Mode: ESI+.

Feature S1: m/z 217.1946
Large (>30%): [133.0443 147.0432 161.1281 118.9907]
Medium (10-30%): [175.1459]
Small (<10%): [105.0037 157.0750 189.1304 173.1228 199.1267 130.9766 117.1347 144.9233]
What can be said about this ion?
The ion is C16H25+. This scan alone may not settle the call. Some main peaks are unassigned, so the spectrum may be mixed. Observed at 21.8 min.

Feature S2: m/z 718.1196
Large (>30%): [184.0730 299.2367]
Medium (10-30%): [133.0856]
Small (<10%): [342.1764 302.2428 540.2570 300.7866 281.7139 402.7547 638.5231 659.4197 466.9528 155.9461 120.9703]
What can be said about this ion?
By mass alone: 133.0856 C6H13O3+. Tentative formulas, best first: C27H32N3O16S2+, score 0.54. Top candidate: [M+H]+ of C27H31N3O16S2. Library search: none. Observed at 21.5 min.

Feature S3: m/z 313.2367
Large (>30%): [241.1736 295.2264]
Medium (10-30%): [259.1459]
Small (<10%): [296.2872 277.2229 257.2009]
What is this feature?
Best ion formula, uncertain: C18H33O4+. Some main peaks are unassigned, so the spectrum may be mixed. Observed at 20.5 min.

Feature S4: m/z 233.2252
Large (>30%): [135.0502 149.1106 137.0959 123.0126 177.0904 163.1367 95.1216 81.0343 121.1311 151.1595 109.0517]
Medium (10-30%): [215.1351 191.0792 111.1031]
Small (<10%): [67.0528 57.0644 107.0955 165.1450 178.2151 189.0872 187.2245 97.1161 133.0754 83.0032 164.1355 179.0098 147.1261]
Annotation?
The ion is C17H29+. This scan alone may not settle the call. Some main peaks are unassigned, so the spectrum may be mixed. Observed at 18.8 min.

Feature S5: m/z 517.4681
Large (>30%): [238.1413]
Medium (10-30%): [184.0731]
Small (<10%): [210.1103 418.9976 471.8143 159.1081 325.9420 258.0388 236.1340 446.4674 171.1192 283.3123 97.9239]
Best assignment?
Best ion formula, uncertain: C31H62N2NaO2+. This ion alone may not settle the call. Some main peaks are unassigned, so the spectrum may be mixed. Observed at 20.2 min.

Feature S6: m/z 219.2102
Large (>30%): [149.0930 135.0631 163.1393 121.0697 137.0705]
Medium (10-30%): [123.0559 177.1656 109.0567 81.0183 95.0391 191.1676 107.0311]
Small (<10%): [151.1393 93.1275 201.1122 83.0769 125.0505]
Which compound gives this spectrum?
The ion is C16H27+. This scan alone may not settle the call. Some main peaks are unassigned, so the spectrum may be mixed. Observed at 19.6 min.

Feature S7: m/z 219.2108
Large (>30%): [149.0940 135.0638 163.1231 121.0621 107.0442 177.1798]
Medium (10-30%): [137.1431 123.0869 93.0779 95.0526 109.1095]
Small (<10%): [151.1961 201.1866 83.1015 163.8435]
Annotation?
The ion is C16H27+. This scan alone may not settle the call. Some main peaks are unassigned, so the spectrum may be mixed. Observed at 21.7 min.

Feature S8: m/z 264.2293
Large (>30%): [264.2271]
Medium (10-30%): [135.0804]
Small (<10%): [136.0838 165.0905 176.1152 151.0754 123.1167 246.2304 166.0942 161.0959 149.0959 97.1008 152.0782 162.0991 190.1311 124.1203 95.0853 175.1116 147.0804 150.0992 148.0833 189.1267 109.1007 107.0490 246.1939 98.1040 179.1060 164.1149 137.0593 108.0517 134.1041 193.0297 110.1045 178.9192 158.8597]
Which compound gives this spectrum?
By mass alone: 97.1008 C7H13+. No formula scored well. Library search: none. Observed at 20.2 min.

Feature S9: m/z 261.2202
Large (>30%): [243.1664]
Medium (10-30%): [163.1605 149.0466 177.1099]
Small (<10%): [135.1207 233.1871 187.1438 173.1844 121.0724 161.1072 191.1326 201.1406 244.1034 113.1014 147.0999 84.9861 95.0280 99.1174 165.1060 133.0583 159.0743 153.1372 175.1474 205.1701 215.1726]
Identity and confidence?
The ion is C18H29O+. This scan alone may not settle the call. Some main peaks are unassigned, so the spectrum may be mixed. Observed at 20.9 min.

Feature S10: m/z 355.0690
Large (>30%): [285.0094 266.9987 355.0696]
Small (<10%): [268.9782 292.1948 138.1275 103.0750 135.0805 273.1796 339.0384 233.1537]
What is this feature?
Reads as siloxane background ion. Confidence 0.95. Observed at 20.6 min.

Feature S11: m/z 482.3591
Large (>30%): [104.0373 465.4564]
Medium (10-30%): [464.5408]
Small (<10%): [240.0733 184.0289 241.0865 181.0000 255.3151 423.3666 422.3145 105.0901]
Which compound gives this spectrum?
The ion is C24H53NO6P+. This scan alone may not settle the call. Observed at 21.0 min.

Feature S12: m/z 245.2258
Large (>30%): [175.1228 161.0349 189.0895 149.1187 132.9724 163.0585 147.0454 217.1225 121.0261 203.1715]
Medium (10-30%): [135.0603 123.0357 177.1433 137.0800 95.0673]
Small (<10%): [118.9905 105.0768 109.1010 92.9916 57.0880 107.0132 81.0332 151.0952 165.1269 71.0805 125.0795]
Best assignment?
Best ion formula, uncertain: C18H29+. This ion alone may not settle the call. Some main peaks are unassigned, so the spectrum may be mixed. Observed at 21.4 min.

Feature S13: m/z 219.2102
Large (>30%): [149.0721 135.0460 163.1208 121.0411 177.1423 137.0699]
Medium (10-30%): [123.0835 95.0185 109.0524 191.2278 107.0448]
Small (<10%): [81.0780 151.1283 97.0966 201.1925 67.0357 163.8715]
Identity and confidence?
The ion is C16H27+. This scan alone may not settle the call. Some main peaks are unassigned, so the spectrum may be mixed. Observed at 20.7 min.

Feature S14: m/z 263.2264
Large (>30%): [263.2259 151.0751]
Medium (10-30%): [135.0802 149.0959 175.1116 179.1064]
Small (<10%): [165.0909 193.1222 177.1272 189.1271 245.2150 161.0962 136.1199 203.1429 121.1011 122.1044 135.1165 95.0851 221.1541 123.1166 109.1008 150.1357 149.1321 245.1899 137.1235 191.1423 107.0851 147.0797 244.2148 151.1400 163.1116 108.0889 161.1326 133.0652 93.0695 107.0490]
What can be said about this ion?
No formula scored well. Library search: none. Observed at 18.8 min.

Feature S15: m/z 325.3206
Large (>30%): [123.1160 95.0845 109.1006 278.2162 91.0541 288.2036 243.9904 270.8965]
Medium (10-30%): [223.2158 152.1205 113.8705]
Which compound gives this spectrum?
Best ion formula, uncertain: C20H41N2O+. Confidence 0.68. Observed at 21.2 min.
Peaks:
  223.2158 C14H27N2+
  123.1160 C9H15+
  109.1006 C8H13+
  95.0845 C7H11+
  91.0541 C7H7+

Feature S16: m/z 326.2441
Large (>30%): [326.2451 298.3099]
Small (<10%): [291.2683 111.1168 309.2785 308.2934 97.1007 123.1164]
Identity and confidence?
The ion is C20H33NNaO+. This ion alone may not settle the call. Observed at 20.6 min.

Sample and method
Sample origin: Homo sapiens
Acquired on: LTQ Orbitrap Velos
Method: lipidomics, positive mode
Material: Calu-3 2B4 cells
Treatment: mock infection
Time: 18 hours
Data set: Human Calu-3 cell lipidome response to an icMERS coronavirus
